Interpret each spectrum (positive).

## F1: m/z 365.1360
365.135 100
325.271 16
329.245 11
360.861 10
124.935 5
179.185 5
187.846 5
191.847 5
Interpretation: The ion is C20H22NaO5+. This ion alone may not settle the call. tR 6.1 min.

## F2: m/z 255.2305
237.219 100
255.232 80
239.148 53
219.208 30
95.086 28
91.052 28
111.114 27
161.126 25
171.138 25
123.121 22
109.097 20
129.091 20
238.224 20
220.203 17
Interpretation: Ion C16H31O2+, likely [M+H]+ of C16H30O2; structure open. tR 5.0 min.

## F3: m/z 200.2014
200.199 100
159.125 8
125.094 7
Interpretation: Ion formula probably C12H26NO+. A better scan would help confirm this. tR 5.1 min.

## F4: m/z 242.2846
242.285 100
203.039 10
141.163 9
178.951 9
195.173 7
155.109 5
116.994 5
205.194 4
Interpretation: Ion formula probably C16H36N+. tR 6.8 min.

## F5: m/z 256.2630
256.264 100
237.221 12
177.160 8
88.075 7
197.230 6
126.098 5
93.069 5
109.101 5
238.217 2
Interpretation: Ion formula probably C16H34NO+. tR 7.1 min.

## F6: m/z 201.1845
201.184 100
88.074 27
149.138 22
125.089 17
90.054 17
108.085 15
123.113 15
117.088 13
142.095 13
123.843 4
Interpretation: Ion formula probably C12H25O2+. tR 6.3 min.

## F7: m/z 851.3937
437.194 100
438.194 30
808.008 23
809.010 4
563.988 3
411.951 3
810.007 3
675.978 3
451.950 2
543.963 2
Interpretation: Ion C48H60NaO12+, likely [2M+Na]+ of C24H30O6; structure open. This ion alone may not settle the call. tR 5.2 min.

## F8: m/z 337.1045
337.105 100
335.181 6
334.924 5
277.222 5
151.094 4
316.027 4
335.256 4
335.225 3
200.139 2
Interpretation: Ion formula probably C18H18NaO5+. This ion alone may not settle the call. tR 6.5 min.

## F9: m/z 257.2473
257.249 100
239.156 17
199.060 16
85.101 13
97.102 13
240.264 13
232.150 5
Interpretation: Ion C16H33O2+, likely [M+H]+ of C16H32O2; structure open. tR 5.4 min.

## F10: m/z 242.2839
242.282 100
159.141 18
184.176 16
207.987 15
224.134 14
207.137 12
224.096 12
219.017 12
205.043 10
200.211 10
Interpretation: The ion is C16H36N+. tR 5.4 min.

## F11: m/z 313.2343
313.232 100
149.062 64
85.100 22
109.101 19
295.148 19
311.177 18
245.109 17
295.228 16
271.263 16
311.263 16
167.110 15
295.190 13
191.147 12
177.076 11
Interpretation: Fragments with one fitting formula: 109.101 C8H13+, 85.100 C6H13+. Formula: undetermined. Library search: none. tR 5.7 min.

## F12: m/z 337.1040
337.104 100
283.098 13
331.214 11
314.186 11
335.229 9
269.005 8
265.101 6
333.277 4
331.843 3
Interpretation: Ion formula probably C18H18NaO5+. This ion alone may not settle the call. tR 5.2 min.

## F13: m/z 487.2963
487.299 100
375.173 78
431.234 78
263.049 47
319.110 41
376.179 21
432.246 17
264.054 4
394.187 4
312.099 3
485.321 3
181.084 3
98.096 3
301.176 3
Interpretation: [M+H]+ of C29H43O4P; best candidate, uncertain: CC(C)(C)c1cc2c(c(C(C)(C)C)c1)OP(=O)(O)Oc1c(cc(C(C)(C)C)cc1C(C)(C)C)C2. tR 7.0 min.
Ranked candidates for C29H43O4P [M+H]+: CC(C)(C)c1cc2c(c(C(C)(C)C)c1)OP(=O)(O)Oc1c(cc(C(C)(C)C)cc1C(C)(C)C)C2: 0.55 | COP1(=O)Oc2c(cc(C(C)(C)C)cc2C(C)(C)C)-c2cc(C(C)(C)C)cc(C(C)(C)C)c2O1: 0.03 | CC(C)(C)c1cc(C(C)(C)C)c2cc1Cc1cc(c(C(C)(C)C)cc1C(C)(C)C)OP(=O)(O)O2: 0.03 | not listed: 0.39
Peak assignments: 319.110 C17H20O4P+ | 375.173 C21H28O4P+ | 431.234 C25H36O4P+ | 487.299 precursor

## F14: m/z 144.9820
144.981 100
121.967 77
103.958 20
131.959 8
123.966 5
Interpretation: Likely inorganic or metal-containing ion. tR 6.6 min.

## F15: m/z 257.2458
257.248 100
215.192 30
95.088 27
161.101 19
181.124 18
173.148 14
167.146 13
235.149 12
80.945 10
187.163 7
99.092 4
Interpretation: Ion formula probably C16H33O2+. May be an in-source fragment. Much of the strong signal is not assigned to this ion. tR 6.6 min.

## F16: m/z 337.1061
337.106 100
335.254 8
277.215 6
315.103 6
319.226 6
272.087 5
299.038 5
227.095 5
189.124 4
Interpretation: Ion formula probably C18H18NaO5+. This ion alone may not settle the call. tR 5.5 min.

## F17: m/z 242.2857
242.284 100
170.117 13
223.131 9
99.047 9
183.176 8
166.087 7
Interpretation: Ion formula probably C16H36N+. A better scan would help confirm this. tR 5.9 min.

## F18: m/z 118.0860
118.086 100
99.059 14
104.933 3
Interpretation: The ion is C5H12NO2+. tR 4.8 min.

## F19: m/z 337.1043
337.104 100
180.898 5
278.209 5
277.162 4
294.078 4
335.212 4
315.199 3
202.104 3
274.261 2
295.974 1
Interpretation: Ion formula probably C18H18NaO5+. This ion alone may not settle the call. tR 5.9 min.

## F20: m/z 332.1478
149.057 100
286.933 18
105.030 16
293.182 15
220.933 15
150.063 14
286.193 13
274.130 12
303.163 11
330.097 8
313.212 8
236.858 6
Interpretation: Ion formula probably C18H22NO5+. A better scan would help confirm this. Much of the strong signal is not assigned to this ion. tR 4.7 min.

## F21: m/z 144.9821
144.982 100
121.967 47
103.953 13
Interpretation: Ion formula probably C5H2N2NaS+. A better scan would help confirm this. tR 6.4 min.

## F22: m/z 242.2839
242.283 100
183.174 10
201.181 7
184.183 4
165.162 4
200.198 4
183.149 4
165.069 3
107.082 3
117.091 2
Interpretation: Ion formula probably C16H36N+. tR 6.3 min.

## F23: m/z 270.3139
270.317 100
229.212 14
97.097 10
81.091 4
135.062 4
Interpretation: Ion formula probably C18H40N+. tR 6.8 min.

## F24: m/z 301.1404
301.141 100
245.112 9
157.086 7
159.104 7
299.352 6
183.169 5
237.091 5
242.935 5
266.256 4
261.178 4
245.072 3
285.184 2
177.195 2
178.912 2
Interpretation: Ion formula probably C16H22NaO4+. tR 6.3 min.

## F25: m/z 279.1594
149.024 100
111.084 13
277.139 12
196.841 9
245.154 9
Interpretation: Ion C16H23O4+, likely [M+H]+ of C16H22O4; structure open. tR 6.3 min.
Ranked candidates for C16H22O4 [M+H]+: Diisobutyl phthalate, CC(C)COC(=O)c1ccccc1C(=O)OCC(C)C: 0.30 | Octyl hydrogen phthalate, CCCCCCCCOC(=O)c1ccccc1C(=O)O: 0.04 | Dibutyl phthalate, CCCCOC(=O)c1ccccc1C(=O)OCCCC: 0.04 | not listed: 0.62
Peak assignments: 149.024 C8H5O3+

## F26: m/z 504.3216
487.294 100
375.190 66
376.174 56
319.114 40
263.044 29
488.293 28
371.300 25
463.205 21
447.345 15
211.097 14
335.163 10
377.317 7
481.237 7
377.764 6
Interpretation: Ion formula probably C29H47NO4P+. This ion alone may not settle the call. tR 7.0 min.

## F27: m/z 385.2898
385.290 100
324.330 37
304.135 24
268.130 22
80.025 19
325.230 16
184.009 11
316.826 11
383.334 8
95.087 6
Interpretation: Ion formula probably C20H42NaO5+. This ion alone may not settle the call. Much of the strong signal is not assigned to this ion. tR 6.7 min.

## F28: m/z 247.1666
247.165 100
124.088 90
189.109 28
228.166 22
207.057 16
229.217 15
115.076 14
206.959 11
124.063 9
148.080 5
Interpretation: Ion formula probably C12H19N6+. A better scan would help confirm this. tR 5.8 min.

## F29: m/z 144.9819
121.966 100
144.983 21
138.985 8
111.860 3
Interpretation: Ion formula probably C2H7ClO3P+. Much of the strong signal is not assigned to this ion. tR 6.0 min.

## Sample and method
Mass spectrometer: maXis
Run type: blank
Project: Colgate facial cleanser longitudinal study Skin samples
